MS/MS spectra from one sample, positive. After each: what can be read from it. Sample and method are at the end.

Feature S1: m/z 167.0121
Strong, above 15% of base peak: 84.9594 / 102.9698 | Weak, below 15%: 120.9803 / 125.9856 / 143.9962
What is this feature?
Likely inorganic or metal-containing ion. Estimated probability 0.80. Elutes at 178 s.

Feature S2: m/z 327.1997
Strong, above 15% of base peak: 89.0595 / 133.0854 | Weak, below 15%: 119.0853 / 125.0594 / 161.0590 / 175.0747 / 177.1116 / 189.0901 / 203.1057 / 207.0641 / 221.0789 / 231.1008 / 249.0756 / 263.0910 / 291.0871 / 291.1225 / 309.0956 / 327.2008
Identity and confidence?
Tentatively heptaethylene glycol, OCCOCCOCCOCCOCCOCCOCCO or a related isomer (C14H30O8, [M+H]+). Estimated probability 0.67. Elutes at 181 s.
Ranked candidates for C14H30O8 [M+H]+: heptaethylene glycol, OCCOCCOCCOCCOCCOCCOCCO (0.13); something else (0.87)
Fragment ions: 327.2008: C14H31O8+ precursor; 177.1116: C8H17O4+; 175.0747: C11H11O2+; 161.0590: C10H9O2+; 133.0854: C6H13O3+; 125.0594: C7H9O2+; 89.0595: C4H9O2+

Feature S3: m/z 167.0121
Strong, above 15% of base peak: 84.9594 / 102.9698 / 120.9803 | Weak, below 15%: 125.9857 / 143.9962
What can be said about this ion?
Likely inorganic or metal-containing ion. Estimated probability 0.80. Elutes at 184 s.

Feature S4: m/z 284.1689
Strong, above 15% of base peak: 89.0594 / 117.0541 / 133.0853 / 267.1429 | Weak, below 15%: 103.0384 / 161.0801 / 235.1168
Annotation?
[M+NH4]+ of C11H22O7; best candidate, uncertain: COC(=O)COCCOCCOCCOCCO. Class: Carboxylic acids and derivatives. Estimated probability 0.69. Elutes at 185 s.
Ranked candidates for C11H22O7 [M+NH4]+: COC(=O)COCCOCCOCCOCCO (0.69); something else (0.31)
Fragment ions: 267.1429: C11H23O7+ (NH3 lost); 133.0853: C6H13O3+; 117.0541: C5H9O3+; 89.0594: C4H9O2+

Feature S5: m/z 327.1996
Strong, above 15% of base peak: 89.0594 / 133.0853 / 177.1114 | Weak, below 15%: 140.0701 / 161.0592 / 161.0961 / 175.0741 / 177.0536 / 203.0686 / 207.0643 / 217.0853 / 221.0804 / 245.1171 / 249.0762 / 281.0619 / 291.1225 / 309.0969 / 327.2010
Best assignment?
Tentatively heptaethylene glycol, OCCOCCOCCOCCOCCOCCOCCO or a related isomer (C14H30O8, [M+H]+). Estimated probability 0.67. Elutes at 189 s.
Ranked candidates for C14H30O8 [M+H]+: heptaethylene glycol, OCCOCCOCCOCCOCCOCCOCCO (0.13); something else (0.87)
Fragment ions: 327.2010: C14H31O8+ precursor; 177.1114: C8H17O4+; 175.0741: C11H11O2+; 161.0961: C11H13O+; 161.0592: C10H9O2+; 133.0853: C6H13O3+; 89.0594: C4H9O2+

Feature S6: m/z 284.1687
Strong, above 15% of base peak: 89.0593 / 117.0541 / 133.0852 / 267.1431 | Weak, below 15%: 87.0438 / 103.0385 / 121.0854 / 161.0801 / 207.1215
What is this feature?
[M+NH4]+ of C11H22O7; best candidate, uncertain: COC(=O)COCCOCCOCCOCCO. Class: Carboxylic acids and derivatives. Estimated probability 0.69. Elutes at 191 s.
Ranked candidates for C11H22O7 [M+NH4]+: COC(=O)COCCOCCOCCOCCO (0.69); something else (0.31)
Fragment ions: 267.1431: C11H23O7+ (NH3 lost); 133.0852: C6H13O3+; 117.0541: C5H9O3+; 89.0593: C4H9O2+

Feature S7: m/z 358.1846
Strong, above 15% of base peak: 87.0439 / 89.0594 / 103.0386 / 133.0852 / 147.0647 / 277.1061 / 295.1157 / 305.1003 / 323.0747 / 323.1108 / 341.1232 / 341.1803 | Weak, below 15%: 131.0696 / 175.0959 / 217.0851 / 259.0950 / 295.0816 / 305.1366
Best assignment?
C17H28NO7+; most likely C17H24O7 as [M+NH4]+. No structure assigned. Estimated probability 0.85. Elutes at 193 s.
Fragment ions: 305.1366: C17H21O5+ (2 H2O + NH3 lost); 295.1157: C15H19O6+ (C2H9NO lost); 277.1061: C15H17O5+ (C2H11NO2 lost); 259.0950: C15H15O4+ (C2H13NO3 lost); 175.0959: C8H15O4+; 147.0647: C6H11O4+; 133.0852: C6H13O3+; 131.0696: C6H11O3+; 103.0386: C4H7O3+; 89.0594: C4H9O2+; 87.0439: C4H7O2+

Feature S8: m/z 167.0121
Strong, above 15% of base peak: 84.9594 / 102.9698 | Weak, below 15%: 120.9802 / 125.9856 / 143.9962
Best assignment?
Likely inorganic or metal-containing ion. Estimated probability 0.80. Elutes at 195 s.

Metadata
Source given for the study: environmental samples
Mass spectrometer: Q Exactive
Extract: solid phase extraction (PPL), methanol
Material: soil dissolved organic matter
Method: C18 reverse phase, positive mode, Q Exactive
Setting: Amazon rain-forest soil
Dataset: Soil DOM
Keywords: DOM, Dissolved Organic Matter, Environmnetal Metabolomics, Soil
